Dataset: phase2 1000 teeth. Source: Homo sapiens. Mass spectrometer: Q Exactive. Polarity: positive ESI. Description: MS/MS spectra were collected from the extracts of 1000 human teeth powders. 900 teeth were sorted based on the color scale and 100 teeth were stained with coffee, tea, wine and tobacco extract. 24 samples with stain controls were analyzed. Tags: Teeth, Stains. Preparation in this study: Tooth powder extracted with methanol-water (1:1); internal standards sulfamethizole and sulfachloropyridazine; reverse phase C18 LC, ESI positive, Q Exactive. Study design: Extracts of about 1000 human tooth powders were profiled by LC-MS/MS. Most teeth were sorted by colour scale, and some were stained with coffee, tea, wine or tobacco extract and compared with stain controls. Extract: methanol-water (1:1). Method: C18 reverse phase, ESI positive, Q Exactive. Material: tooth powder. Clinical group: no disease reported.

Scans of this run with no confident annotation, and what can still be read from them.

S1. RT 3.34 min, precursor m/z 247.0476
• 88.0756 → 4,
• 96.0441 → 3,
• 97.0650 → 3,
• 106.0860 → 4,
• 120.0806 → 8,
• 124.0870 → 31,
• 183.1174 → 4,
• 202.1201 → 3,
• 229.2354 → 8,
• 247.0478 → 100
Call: Ion formula C13H8N2NaO2+; adduct and structure open. Another ion of the same compound would help confirm this.

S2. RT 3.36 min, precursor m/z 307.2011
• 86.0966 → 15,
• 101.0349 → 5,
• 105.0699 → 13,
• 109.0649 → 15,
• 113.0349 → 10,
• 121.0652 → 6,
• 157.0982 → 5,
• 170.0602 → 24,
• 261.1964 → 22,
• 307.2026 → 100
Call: Assigned ions: 261.1964 C16H25N2O+, 109.0649 C7H9O+. C17H27N2O3+; most likely C17H26N2O3 as [M+H]+. No structure assigned. Estimated probability 0.90.

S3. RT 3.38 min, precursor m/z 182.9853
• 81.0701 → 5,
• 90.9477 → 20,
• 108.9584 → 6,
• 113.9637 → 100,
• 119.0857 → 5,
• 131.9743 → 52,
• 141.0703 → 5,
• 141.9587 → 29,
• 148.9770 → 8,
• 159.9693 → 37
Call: Likely inorganic or metal-containing ion. Estimated probability 0.80.

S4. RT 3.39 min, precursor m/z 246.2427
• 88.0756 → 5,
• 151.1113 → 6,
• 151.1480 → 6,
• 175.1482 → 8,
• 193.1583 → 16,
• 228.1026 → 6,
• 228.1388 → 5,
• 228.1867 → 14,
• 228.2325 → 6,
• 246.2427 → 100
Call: Fragments: 228.2325 C14H30NO+, 151.1480 C11H19+. Ion formula C14H32NO2+; adduct and structure open.

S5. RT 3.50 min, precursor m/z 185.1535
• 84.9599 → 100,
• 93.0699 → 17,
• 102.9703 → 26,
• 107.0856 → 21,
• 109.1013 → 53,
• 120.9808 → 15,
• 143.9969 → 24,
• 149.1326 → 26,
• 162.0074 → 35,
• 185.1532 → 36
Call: Fragment formulas: 149.1326 C11H17+, 109.1013 C8H13+, 107.0856 C8H11+, 93.0699 C7H9+. C11H21O2+; most likely C11H20O2 as [M+H]+. No structure assigned.

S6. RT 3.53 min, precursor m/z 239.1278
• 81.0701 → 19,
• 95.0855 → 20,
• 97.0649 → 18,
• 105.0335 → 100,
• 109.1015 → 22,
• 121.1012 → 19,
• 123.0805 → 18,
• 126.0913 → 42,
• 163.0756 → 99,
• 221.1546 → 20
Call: By mass alone: 121.1012 C9H13+, 109.1015 C8H13+, 97.0649 C6H9O+, 95.0855 C7H11+, 81.0701 C6H9+.

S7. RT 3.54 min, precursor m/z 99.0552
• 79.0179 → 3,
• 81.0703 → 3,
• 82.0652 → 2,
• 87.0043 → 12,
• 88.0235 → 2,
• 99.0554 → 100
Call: Ion formula C4H7N2O+; adduct and structure open. A better scan would help confirm this.

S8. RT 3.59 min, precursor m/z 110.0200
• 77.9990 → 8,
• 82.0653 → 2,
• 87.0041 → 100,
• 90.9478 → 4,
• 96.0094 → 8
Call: Likely magnesium adduct ion: MgC2H4N3O+. A better scan would help confirm this. Estimated probability 0.90.

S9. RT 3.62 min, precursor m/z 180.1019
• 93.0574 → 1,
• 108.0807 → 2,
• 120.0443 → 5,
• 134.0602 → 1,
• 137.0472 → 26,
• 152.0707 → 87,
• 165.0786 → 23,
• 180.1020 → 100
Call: Fragments: 152.0707 C8H10NO2+, 120.0443 C7H6NO+. [M+H]+ of C10H13NO2; best candidate, uncertain: ethyl 4-(methylamino)benzoate, CCOC(=O)c1ccc(NC)cc1. Class: Benzene and substituted derivatives. Estimated probability 0.54.
Chance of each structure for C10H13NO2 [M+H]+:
  ethyl 4-(methylamino)benzoate, CCOC(=O)c1ccc(NC)cc1 (0.54)
  none of these (0.46)

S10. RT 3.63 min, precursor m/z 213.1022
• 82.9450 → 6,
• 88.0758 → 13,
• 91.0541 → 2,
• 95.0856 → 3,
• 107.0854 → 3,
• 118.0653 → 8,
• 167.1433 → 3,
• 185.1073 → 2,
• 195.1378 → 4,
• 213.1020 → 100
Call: Fragments: 185.1073 C12H13N2+, 118.0653 C8H8N+, 91.0541 C7H7+. C13H13N2O+; most likely C13H12N2O as [M+H]+. No structure assigned.

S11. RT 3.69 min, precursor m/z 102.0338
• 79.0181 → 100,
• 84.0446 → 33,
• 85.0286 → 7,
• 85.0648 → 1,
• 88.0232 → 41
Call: Ion formula C7H4N+; adduct and structure open. Another ion of the same compound would help confirm this. Much of the strong signal is not assigned to this ion.

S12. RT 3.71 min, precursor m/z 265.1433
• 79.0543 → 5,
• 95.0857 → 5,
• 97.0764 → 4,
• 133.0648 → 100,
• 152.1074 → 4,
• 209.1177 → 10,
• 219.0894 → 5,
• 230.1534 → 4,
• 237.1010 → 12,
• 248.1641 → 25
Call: Main product ions: 209.1177 C12H17O3+, 133.0648 C9H9O+. C15H21O4+; most likely C15H20O4 as [M+H]+. No structure assigned. Estimated probability 0.89.

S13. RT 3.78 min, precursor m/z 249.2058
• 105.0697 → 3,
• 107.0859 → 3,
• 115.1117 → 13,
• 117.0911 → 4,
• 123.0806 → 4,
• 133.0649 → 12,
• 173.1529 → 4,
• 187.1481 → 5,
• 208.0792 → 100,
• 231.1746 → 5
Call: Tentative composition C13H29O4+. A better scan would help confirm this. Much of the strong signal is not assigned to this ion.

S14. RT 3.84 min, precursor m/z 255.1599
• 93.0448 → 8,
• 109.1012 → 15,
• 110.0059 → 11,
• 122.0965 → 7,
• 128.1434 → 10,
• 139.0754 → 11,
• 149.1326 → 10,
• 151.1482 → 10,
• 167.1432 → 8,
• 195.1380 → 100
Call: Candidate ion formulas, none certain: C14H23O4+ 0.11. Neutral losses: C2H4O2 to 195.1380, C6H10O4 to 109.1012. By mass alone: 167.1432 C11H19O+, 151.1482 C11H19+, 149.1326 C11H17+, 109.1012 C8H13+, 93.0448 C5H5N2+.

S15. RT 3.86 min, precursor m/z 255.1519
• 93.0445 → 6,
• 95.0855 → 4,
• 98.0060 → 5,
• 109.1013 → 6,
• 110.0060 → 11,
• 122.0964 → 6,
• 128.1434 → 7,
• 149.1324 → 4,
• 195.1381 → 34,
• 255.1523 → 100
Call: By mass alone: 128.1434 C8H18N+, 122.0964 C8H12N+, 109.1013 C8H13+, 95.0855 C7H11+, 93.0445 C5H5N2+.
